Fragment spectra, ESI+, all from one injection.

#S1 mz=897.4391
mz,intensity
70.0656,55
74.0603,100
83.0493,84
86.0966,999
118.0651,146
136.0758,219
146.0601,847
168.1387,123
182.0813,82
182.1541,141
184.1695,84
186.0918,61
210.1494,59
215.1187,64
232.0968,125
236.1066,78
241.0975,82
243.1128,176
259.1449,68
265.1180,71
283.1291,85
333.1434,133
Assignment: By mass alone: 168.1387 C10H18NO+, 136.0758 C8H10NO+, 118.0651 C8H8N+, 86.0966 C5H12N+, 83.0493 C5H7O+, 74.0603 C3H8NO+, 70.0656 C4H8N+. Commonly read as 136.0758 (tyrosine immonium), though other structures fit. No confident formula. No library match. It comes off at 5.2 min.

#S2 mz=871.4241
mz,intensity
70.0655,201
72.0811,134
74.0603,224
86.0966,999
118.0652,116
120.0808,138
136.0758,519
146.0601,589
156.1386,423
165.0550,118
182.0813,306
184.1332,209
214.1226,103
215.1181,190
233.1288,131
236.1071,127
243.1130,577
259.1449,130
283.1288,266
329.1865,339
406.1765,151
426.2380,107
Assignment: By mass alone: 156.1386 C9H18NO+, 136.0758 C8H10NO+, 120.0808 C8H10N+, 118.0652 C8H8N+, 86.0966 C5H12N+, 74.0603 C3H8NO+, 72.0811 C4H10N+, 70.0655 C4H8N+. Commonly read as 136.0758 (tyrosine immonium), 86.0966 (leucine or isoleucine immonium), 70.0655 (proline immonium), though other structures fit. No confident formula. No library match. It comes off at 4.8 min.

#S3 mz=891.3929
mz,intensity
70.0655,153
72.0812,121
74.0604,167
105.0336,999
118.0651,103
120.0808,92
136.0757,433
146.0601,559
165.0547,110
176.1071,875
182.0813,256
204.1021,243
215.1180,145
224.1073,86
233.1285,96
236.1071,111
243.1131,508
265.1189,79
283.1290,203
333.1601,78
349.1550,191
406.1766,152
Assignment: By mass alone: 136.0757 C8H10NO+, 120.0808 C8H10N+, 118.0651 C8H8N+, 74.0604 C3H8NO+, 72.0812 C4H10N+, 70.0655 C4H8N+. Commonly read as 136.0757 (tyrosine immonium), 70.0655 (proline immonium), though other structures fit. No confident formula. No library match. It comes off at 4.9 min.

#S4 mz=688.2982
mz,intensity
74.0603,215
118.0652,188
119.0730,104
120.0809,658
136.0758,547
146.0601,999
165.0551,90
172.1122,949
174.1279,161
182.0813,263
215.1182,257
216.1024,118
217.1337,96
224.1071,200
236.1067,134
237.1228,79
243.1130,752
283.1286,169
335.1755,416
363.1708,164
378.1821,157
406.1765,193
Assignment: By mass alone: 174.1279 C12H16N+, 172.1122 C12H14N+, 136.0758 C8H10NO+, 120.0809 C8H10N+, 118.0652 C8H8N+, 74.0603 C3H8NO+. Commonly read as 136.0758 (tyrosine immonium), 120.0809 (phenylalanine immonium), though other structures fit. No confident formula. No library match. It comes off at 5.1 min.

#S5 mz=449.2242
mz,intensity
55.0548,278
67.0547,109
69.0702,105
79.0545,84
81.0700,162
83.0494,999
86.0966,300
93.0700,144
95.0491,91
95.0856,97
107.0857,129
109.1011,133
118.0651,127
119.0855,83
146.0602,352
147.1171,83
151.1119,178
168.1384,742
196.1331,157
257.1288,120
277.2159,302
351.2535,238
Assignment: By mass alone: 168.1384 C10H18NO+, 151.1119 C10H15O+, 147.1171 C11H15+, 119.0855 C9H11+, 118.0651 C8H8N+, 109.1011 C8H13+, 107.0857 C8H11+, 95.0856 C7H11+, 95.0491 C6H7O+, 93.0700 C7H9+, 86.0966 C5H12N+, 83.0494 C5H7O+, 81.0700 C6H9+, 79.0545 C6H7+, 69.0702 C5H9+, 67.0547 C5H7+. Commonly read as 86.0966 (leucine or isoleucine immonium), though other structures fit. Tentative formulas, best first: C18H33N4O9+ 0.11. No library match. It comes off at 5.3 min.

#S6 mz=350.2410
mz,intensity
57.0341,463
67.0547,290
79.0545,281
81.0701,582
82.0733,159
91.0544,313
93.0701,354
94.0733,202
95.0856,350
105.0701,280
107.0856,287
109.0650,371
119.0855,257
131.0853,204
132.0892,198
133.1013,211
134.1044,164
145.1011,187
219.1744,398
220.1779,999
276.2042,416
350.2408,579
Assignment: Composition C21H33O4+; not identified further. What was isolated is the M+1 isotope of that ion. Estimated probability 0.95. It comes off at 5.0 min.

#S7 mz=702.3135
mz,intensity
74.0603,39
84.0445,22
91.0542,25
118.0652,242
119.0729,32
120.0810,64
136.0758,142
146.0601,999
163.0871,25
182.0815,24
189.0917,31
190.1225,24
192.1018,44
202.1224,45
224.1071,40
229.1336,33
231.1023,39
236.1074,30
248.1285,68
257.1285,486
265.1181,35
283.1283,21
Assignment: By mass alone: 136.0758 C8H10NO+, 120.0810 C8H10N+, 118.0652 C8H8N+. No confident formula. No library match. It comes off at 5.3 min.

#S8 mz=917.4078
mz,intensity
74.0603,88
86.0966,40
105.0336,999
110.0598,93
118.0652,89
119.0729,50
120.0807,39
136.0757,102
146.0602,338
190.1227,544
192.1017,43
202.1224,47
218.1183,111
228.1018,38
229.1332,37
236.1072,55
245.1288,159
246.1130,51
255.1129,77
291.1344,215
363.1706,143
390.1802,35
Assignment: By mass alone: 136.0757 C8H10NO+, 118.0652 C8H8N+, 110.0598 C6H8NO+, 74.0603 C3H8NO+. No confident formula. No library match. It comes off at 5.3 min.

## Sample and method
Source given for the study: environmental samples
MS platform: Q Exactive
Preparation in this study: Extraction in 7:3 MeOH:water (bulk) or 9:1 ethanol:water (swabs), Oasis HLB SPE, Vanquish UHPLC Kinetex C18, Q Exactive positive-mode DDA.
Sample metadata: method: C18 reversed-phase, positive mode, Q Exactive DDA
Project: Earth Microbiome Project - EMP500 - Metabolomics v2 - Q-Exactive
